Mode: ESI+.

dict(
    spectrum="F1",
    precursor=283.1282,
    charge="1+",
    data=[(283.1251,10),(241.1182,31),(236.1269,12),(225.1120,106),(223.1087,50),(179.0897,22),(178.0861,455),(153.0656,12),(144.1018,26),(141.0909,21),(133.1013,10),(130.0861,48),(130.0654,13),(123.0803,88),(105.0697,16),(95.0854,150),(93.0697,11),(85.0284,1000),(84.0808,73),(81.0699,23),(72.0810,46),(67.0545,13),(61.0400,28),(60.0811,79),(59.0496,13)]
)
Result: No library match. Ranked ion formulas (unconfirmed): C13H19N2O5+ (93% of fragment height). The first would be C13H18N2O5 as [M+H]+. Assuming C13H19N2O5+: fragment formulas: 225.1120 C12H17O4+, 178.0861 C10H12NO2+, 130.0861 C6H12NO2+, 123.0803 C8H11O+, 95.0854 C7H11+, 85.0284 C4H5O2+, 84.0808 C5H10N+, 72.0810 C4H10N+, 60.0811 C3H10N+. RT = 172 s

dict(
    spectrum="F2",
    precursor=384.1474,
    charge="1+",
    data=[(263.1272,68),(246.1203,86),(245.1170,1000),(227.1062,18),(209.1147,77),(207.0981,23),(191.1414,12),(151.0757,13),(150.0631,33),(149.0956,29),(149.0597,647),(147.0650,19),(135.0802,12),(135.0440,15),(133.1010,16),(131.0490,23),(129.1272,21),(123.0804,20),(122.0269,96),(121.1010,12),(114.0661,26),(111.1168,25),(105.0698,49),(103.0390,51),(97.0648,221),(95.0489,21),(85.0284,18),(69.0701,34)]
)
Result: Tentative composition C18H26NO6S+. RT = 177 s.
Peak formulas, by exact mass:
  m/z 97.0648 C6H9O+
  m/z 103.0390 C4H7O3+
  m/z 105.0698 C8H9+
  m/z 122.0269 C3H8NO2S+
  m/z 149.0597 C9H9O2+
  m/z 245.1170 C15H17O3+
  m/z 263.1272 C15H19O4+

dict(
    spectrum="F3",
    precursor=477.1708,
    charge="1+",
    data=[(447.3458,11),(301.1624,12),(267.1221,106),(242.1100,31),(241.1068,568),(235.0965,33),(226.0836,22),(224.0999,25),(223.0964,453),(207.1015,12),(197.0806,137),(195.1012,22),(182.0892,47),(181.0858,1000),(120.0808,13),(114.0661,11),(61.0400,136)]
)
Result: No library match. Ranked ion formulas (unconfirmed): C19H29N2O12+ (94% of fragment height). Assuming C19H29N2O12+: fragment formulas: 267.1221 C14H19O5+, 241.1068 C12H17O5+, 223.0964 C12H15O4+, 197.0806 C10H13O4+, 181.0858 C10H13O3+. RT = 178 s

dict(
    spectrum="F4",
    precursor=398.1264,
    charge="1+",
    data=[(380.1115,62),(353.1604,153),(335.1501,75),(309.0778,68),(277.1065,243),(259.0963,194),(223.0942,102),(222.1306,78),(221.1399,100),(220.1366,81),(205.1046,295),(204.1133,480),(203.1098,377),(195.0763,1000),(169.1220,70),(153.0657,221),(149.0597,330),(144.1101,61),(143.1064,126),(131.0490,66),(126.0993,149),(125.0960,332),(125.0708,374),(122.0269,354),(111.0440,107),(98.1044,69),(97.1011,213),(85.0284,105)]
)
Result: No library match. Formula: undetermined. By mass alone: 169.1220 C10H17O2+, 153.0657 C7H9N2O2+, 143.1064 C8H15O2+, 125.0960 C8H13O+, 125.0708 C6H9N2O+, 111.0440 C6H7O2+, 97.1011 C7H13+, 85.0284 C4H5O2+. RT = 179 s

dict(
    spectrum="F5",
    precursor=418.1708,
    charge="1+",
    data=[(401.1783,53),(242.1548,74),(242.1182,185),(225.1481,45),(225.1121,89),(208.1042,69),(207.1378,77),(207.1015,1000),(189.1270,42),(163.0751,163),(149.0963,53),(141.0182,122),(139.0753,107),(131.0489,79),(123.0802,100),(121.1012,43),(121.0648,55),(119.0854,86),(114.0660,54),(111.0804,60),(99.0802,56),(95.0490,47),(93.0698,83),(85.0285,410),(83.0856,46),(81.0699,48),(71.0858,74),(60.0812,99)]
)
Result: Tentative composition C18H28NO10+. This scan alone may not settle the call. RT = 179 s.
Peak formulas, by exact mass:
  m/z 71.0858 C5H11+
  m/z 81.0699 C6H9+
  m/z 83.0856 C6H11+
  m/z 85.0285 C4H5O2+
  m/z 93.0698 C7H9+
  m/z 95.0490 C6H7O+
  m/z 99.0802 C6H11O+
  m/z 111.0804 C7H11O+
  m/z 119.0854 C9H11+
  m/z 121.0648 C8H9O+
  m/z 121.1012 C9H13+
  m/z 123.0802 C8H11O+
  m/z 131.0489 C9H7O+
  m/z 139.0753 C8H11O2+
  m/z 141.0182 C6H5O4+
  m/z 149.0963 C10H13O+
  m/z 163.0751 C10H11O2+
  m/z 189.1270 C13H17O+
  m/z 207.1015 C12H15O3+
  m/z 207.1378 C13H19O2+
  m/z 225.1121 C12H17O4+
  m/z 225.1481 C13H21O3+
  m/z 242.1182 C15H16NO2+

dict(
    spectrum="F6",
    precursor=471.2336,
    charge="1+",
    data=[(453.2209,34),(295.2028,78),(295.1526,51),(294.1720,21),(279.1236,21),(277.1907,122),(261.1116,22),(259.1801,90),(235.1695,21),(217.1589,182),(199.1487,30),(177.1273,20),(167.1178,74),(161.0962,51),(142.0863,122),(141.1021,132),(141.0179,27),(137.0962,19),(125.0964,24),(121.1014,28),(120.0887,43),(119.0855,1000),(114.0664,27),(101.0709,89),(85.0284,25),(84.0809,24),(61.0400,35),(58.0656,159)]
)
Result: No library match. Ranked ion formulas (unconfirmed): C22H35N2O9+ (92% of fragment height); C23H31N6O5+ (97% of fragment height). The first would be C22H34N2O9 as [M+H]+. Assuming C22H35N2O9+: peaks explained: 295.1526 C16H23O5+, 277.1907 C16H25N2O2+, 259.1801 C16H23N2O+, 217.1589 C15H21O+, 167.1178 C9H15N2O+, 161.0962 C11H13O+, 142.0863 C7H12NO2+, 141.1021 C7H13N2O+, 119.0855 C9H11+, 101.0709 C4H9N2O+, 58.0656 C3H8N+. RT = 181 s

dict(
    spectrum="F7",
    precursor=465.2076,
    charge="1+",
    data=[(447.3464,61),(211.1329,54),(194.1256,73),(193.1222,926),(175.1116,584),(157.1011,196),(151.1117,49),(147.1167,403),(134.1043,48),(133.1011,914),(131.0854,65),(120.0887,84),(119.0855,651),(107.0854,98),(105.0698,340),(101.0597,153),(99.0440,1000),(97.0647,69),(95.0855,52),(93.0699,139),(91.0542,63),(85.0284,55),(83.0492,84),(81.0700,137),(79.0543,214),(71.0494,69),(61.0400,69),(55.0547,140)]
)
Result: Tentative composition C19H33N2O11+. This ion alone may not settle the call. RT = 183 s.
Peak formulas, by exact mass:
  m/z 55.0547 C4H7+
  m/z 71.0494 C4H7O+
  m/z 79.0543 C6H7+
  m/z 81.0700 C6H9+
  m/z 83.0492 C5H7O+
  m/z 85.0284 C4H5O2+
  m/z 91.0542 C7H7+
  m/z 93.0699 C7H9+
  m/z 95.0855 C7H11+
  m/z 97.0647 C6H9O+
  m/z 99.0440 C5H7O2+
  m/z 101.0597 C5H9O2+
  m/z 105.0698 C8H9+
  m/z 107.0854 C8H11+
  m/z 119.0855 C9H11+
  m/z 131.0854 C10H11+
  m/z 133.1011 C10H13+
  m/z 147.1167 C11H15+
  m/z 151.1117 C10H15O+
  m/z 157.1011 C12H13+
  m/z 175.1116 C12H15O+
  m/z 193.1222 C12H17O2+
  m/z 211.1329 C12H19O3+

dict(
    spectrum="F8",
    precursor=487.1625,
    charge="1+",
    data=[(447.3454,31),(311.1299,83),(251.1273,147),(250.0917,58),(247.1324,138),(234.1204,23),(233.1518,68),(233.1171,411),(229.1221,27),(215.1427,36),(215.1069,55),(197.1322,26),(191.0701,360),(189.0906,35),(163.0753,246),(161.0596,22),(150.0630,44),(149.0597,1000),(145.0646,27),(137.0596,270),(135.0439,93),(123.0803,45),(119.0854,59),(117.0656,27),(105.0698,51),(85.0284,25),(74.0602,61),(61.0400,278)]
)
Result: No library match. Formula: undetermined. By mass alone: 119.0854 C9H11+, 105.0698 C8H9+, 74.0602 C3H8NO+. RT = 192 s

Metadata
Organism or sample type: Homo sapiens
Acquired on: Q Exactive
This injection: material: urine; method: C18 RP-UHPLC, positive mode, Q Exactive; clinical group: type 1 diabetes, overweight
Dataset: IIN - Seed Urine Data
Repository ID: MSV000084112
